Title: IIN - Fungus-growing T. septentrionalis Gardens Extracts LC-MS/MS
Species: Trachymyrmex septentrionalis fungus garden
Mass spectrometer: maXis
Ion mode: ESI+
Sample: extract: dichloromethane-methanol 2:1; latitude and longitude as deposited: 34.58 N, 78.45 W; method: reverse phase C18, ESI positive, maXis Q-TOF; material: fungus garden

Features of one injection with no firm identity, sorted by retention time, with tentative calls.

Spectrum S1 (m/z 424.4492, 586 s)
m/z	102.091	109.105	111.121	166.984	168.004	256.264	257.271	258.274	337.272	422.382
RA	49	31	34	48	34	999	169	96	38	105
ann	C5H12NO+	-	-	-	-	C16H34NO+ (loss of C12H24)	-	-	-	-
What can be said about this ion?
Ion C28H58NO+, likely [M+H]+ of C28H57NO; structure open.
Structure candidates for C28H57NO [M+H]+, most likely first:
- N-dodecylhexadecanamide, CCCCCCCCCCCCCCCC(=O)NCCCCCCCCCCCC, p=0.20
- not listed, p=0.80

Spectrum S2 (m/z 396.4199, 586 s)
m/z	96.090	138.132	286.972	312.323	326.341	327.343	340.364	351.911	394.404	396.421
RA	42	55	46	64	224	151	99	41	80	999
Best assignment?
Ion formula probably C26H54NO+.

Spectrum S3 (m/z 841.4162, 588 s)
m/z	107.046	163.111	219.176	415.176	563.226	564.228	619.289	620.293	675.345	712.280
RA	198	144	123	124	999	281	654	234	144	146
ann	-	C11H15O+	-	C23H27O7+	C32H35O9+	-	C36H43O9+	-	C47H47O4+ (loss of C2H14O8)	-
What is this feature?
Ion formula probably C49H61O12+.
Structure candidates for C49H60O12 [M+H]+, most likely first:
- CC(C)(C)c1cc(CCC(=O)OCC(COC(=O)CCc2ccc(O)cc2)(COC(=O)CCc2ccc(O)cc2)COC(=O)CCc2ccc(O)cc2)cc(C(C)(C)C)c1O, p=0.19
- not listed, p=0.81

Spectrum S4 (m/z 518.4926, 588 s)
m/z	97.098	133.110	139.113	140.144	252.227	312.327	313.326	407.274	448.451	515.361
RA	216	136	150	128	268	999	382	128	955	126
ann	-	-	-	C9H18N+	-	C20H42NO+	-	-	C30H58NO+ (loss of C4H6O)	-
What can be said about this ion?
Ion formula probably C34H64NO2+. This scan alone may not settle the call.

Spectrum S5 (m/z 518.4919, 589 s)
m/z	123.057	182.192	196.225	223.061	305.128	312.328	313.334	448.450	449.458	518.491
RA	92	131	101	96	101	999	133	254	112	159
ann	-	-	-	-	-	C20H42NO+	-	C30H58NO+ (loss of C4H6O)	-	C34H64NO2+ precursor
Annotation?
Ion formula probably C34H64NO2+. This scan alone may not settle the call.

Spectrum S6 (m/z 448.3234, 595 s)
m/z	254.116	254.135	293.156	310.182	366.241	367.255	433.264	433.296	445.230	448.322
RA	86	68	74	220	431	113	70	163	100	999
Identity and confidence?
Tentative formulas, best first: C30H42NO2+ (52% of fragment height).

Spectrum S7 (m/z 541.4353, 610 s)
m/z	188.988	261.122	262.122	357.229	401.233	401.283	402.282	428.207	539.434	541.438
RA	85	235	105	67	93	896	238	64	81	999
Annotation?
Ion formula probably C30H63NaO4P+. This ion alone may not settle the call.

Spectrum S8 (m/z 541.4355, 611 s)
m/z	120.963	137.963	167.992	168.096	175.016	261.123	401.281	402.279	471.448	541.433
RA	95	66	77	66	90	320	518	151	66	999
ann	-	-	-	-	-	-	C20H43NaO4P+ (loss of C10H20)	-	-	C30H63NaO4P+ precursor
Annotation?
Ion formula probably C30H63NaO4P+. This ion alone may not settle the call.

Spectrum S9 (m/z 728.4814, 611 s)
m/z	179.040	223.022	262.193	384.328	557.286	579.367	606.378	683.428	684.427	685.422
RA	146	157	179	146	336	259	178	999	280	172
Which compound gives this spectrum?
Precursor loses C2H7N to 683.428.

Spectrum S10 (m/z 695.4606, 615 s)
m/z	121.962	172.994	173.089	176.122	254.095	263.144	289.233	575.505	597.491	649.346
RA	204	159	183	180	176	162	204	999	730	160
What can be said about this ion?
Probably PA 34:2, C37H69O8P, as [M+Na]+.

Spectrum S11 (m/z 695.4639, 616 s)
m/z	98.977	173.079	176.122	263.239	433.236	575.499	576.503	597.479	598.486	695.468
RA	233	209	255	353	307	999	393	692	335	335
ann	-	C6H14NaO4+	-	C18H31O+	C21H38O7P+	C35H68NaO4+ (loss of C2HO4P)	-	-	-	C37H69NaO8P+ precursor
Annotation?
Probably PA 34:2, C37H69O8P, as [M+Na]+. This scan alone may not settle the call.

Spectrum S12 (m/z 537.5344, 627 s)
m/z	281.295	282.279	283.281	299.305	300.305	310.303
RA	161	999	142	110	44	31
ann	C18H37N2+	C18H36NO+	-	C18H39N2O+	-	-
Best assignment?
[M+H]+ of C34H68N2O2; a weak lead is N-[2-(hexadecanoylamino)ethyl]hexadecanamide, CCCCCCCCCCCCCCCC(=O)NCCNC(=O)CCCCCCCCCCCCCCC or something close to it. Likely class: Fatty Acyls.
Structure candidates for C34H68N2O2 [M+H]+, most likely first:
- N-[2-(hexadecanoylamino)ethyl]hexadecanamide, CCCCCCCCCCCCCCCC(=O)NCCNC(=O)CCCCCCCCCCCCCCC, p=0.68
- not listed, p=0.32

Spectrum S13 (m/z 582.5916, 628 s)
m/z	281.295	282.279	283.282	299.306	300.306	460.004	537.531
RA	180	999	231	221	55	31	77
ann	C18H37N2+	C18H36NO+	-	C18H39N2O+	-	-	C34H69N2O2+ (loss of C2H7N)
What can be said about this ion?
Ion formula probably C36H76N3O2+.
Structure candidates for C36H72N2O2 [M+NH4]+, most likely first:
- N-[2-(hexadecanoylamino)ethyl]octadecanamide, CCCCCCCCCCCCCCCCCC(=O)NCCNC(=O)CCCCCCCCCCCCCCC, p=0.48
- not listed, p=0.52

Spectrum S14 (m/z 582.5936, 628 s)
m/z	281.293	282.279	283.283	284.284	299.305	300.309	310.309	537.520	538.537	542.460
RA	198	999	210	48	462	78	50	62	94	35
ann	C18H37N2+	C18H36NO+	-	-	C18H39N2O+	-	C20H40NO+	-	-	-
What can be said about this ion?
[M+NH4]+ of C36H72N2O2; a weak lead is N-[2-(hexadecanoylamino)ethyl]octadecanamide, CCCCCCCCCCCCCCCCCC(=O)NCCNC(=O)CCCCCCCCCCCCCCC or something close to it.
Structure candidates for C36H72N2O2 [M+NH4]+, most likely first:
- N-[2-(hexadecanoylamino)ethyl]octadecanamide, CCCCCCCCCCCCCCCCCC(=O)NCCNC(=O)CCCCCCCCCCCCCCC, p=0.69
- not listed, p=0.31

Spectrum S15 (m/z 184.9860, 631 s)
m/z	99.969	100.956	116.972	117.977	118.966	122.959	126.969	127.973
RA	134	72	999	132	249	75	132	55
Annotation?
Likely inorganic or metal-containing ion.

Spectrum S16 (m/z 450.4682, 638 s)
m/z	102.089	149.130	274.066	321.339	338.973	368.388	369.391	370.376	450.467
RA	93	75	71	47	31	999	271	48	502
ann	-	-	-	-	-	C24H50NO+ (loss of C6H10)	-	-	C30H60NO+ precursor
What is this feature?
Ion formula probably C30H60NO+. This scan alone may not settle the call.

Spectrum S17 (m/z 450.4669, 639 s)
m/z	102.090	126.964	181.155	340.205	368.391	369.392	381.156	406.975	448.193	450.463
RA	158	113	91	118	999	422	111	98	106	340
ann	C5H12NO+	-	-	-	C24H50NO+ (loss of C6H10)	-	-	-	-	C30H60NO+ precursor
Annotation?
Ion formula probably C30H60NO+.

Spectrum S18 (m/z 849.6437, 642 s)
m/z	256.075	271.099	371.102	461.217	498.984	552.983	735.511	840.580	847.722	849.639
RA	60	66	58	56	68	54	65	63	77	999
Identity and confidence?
Ion formula probably C48H90NaO10+. This ion alone may not settle the call.

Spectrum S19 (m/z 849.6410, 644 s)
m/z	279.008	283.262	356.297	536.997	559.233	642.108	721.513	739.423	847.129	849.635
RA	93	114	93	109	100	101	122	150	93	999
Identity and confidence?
Ion formula probably C48H90NaO10+. This ion alone may not settle the call.

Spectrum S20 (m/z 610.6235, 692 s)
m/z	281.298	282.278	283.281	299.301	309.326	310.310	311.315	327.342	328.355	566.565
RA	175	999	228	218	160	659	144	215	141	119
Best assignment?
Tentative formulas, best first: C38H80N3O2+ (48% of fragment height).

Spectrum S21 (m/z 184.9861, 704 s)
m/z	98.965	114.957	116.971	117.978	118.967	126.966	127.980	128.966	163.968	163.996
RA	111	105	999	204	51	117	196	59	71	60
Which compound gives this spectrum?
Likely inorganic or metal-containing ion.

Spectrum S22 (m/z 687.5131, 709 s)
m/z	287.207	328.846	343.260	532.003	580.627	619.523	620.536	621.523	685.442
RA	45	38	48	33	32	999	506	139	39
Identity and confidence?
Likely inorganic or metal-containing ion.

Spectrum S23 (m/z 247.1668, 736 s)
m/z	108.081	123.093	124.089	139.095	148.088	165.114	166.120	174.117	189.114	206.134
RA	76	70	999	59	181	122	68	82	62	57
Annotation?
The ion is C12H19N6+. This scan alone may not settle the call. Some main peaks are unassigned, so the spectrum may be mixed.

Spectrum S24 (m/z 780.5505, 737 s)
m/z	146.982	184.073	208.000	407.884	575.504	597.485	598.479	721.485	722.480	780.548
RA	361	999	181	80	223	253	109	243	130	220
ann	C2H5NaO4P+	-	-	-	-	-	-	-	-	C42H80NNaO8P+ precursor
What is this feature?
Ion formula probably C42H80NNaO8P+. Likely class: Glycerophospholipids.

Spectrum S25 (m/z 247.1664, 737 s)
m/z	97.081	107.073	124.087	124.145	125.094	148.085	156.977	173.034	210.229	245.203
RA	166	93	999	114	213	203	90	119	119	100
ann	-	-	C6H10N3+ (loss of C6H9N3)	-	-	-	-	-	-	-
Annotation?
The ion is C12H19N6+. This scan alone may not settle the call.

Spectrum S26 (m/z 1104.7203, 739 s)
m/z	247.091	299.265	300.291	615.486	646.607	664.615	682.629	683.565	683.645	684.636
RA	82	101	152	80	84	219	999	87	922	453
ann	-	-	C18H38NO2+	C35H67O8+	-	-	-	-	C43H88O3P+	C42H87NO3P+
Annotation?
[M+H]+ of C54H106NO19P; a weak lead is MIPC-D (C24), CCCCCCCCCCCCCCCCCCCCCC(O)C(O)C(=O)NC(COP(=O)(O)OC1C(O)C(O)C(O)C(O)C1OC1OC(CO)C(O)C(O)C1O)C(O)C(O)CCCCCCCCCCCCCC or something close to it. This scan alone may not settle the call.
Structure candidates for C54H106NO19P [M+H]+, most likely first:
- MIPC-D (C24), CCCCCCCCCCCCCCCCCCCCCC(O)C(O)C(=O)NC(COP(=O)(O)OC1C(O)C(O)C(O)C(O)C1OC1OC(CO)C(O)C(O)C1O)C(O)C(O)CCCCCCCCCCCCCC, p=0.17
- not listed, p=0.83

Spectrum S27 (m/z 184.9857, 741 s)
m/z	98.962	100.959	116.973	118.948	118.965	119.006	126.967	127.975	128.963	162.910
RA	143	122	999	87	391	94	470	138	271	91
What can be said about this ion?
Likely inorganic or metal-containing ion.

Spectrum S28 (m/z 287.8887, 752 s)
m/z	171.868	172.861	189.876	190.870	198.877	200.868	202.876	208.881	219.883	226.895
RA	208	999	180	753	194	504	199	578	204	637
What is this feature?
Likely inorganic or metal-containing ion.

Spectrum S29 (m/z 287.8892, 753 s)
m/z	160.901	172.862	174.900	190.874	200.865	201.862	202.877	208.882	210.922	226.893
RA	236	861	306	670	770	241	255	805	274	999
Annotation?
Ion formula probably C4H5Cl2KNO5S+. This scan alone may not settle the call.

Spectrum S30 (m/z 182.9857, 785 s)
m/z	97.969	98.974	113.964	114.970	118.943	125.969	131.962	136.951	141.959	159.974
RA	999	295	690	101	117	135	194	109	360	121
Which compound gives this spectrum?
Likely inorganic or metal-containing ion.
